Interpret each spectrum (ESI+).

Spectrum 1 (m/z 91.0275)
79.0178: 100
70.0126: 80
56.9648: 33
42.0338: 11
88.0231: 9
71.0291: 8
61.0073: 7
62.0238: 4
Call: Small ions: 42.0338 C2H4N+. Energy setting: 53.

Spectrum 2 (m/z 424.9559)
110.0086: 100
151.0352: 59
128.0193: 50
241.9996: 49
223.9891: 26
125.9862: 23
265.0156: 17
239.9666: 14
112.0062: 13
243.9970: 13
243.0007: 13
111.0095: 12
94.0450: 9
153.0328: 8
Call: Likely inorganic or metal-containing ion. A better scan would help confirm this. Estimated probability 0.78.

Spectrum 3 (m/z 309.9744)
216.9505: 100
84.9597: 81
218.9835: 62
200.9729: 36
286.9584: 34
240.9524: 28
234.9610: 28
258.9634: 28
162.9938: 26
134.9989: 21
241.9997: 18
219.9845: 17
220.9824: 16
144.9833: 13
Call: Likely inorganic or metal-containing ion. Estimated probability 0.80. Energy setting: 53.

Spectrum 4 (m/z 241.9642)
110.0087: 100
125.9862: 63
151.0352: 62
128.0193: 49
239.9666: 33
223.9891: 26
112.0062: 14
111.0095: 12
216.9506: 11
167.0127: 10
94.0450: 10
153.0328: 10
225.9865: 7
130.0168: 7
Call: Likely inorganic or metal-containing ion. A better scan would help confirm this. Estimated probability 0.78.

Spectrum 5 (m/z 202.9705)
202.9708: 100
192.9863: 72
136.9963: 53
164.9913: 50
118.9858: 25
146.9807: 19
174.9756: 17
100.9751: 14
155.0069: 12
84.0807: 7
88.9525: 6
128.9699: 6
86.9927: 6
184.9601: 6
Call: Mass differences fit CO to 174.9756. Energy setting: 53.

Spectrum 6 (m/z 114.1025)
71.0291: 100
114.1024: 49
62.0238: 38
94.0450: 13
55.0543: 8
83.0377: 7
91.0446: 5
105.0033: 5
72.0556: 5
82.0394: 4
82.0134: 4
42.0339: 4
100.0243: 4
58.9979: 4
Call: Ion formula C5H12N3+; adduct and structure open. This ion alone may not settle the call. Some main peaks are unassigned, so the spectrum may be mixed. Energy setting: 53.

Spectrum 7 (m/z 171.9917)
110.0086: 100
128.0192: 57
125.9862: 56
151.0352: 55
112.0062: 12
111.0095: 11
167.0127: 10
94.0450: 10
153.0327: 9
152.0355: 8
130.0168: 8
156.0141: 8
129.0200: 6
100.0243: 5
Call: Likely inorganic or metal-containing ion. A better scan would help confirm this. Estimated probability 0.78.

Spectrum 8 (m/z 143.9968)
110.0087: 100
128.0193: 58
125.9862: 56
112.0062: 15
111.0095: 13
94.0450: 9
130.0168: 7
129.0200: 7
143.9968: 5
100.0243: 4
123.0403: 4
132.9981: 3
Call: Likely inorganic or metal-containing ion. A better scan would help confirm this. Estimated probability 0.78.
